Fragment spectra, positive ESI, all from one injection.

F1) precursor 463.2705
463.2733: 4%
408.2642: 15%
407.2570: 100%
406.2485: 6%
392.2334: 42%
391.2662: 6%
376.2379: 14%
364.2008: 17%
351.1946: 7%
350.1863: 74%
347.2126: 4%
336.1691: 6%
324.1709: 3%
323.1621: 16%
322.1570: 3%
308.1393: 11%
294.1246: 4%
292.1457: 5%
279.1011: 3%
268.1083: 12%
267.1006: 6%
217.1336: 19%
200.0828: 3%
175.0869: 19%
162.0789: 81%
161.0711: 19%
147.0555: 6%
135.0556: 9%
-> Small ions: 162.0789 C7H8N5+, 135.0556 C7H7N2O+. It comes off at 67.2 min.

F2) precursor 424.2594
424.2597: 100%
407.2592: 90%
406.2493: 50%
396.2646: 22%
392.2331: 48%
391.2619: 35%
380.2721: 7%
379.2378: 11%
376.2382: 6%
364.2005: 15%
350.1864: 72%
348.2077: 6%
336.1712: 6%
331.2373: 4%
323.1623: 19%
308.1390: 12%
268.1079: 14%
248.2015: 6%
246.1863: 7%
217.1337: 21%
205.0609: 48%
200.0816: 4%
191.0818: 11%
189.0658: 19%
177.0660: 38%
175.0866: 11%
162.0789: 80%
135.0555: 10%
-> Losses from the precursor: H2O to 406.2493, CO to 396.2646, CH4O to 392.2331, CH3NO to 379.2378. It comes off at 67.2 min.

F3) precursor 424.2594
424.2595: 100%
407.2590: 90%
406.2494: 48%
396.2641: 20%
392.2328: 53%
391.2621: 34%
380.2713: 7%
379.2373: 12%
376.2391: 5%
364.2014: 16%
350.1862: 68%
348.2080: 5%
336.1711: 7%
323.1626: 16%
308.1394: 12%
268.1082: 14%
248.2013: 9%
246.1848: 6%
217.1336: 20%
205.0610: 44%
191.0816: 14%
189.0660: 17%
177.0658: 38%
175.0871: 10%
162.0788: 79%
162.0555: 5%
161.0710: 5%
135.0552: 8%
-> Losses from the precursor: H2O to 406.2494, CO to 396.2641, CH4O to 392.2328, CH3NO to 379.2373. Small ions: 162.0788 C7H8N5+. It comes off at 67.2 min.

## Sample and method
Species: Streptomyces coelicolor
MS platform: Diones UltiMate 3000
Preparation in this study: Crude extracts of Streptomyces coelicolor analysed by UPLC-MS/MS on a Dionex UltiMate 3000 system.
Project: Streptomyces data August 2019
Repository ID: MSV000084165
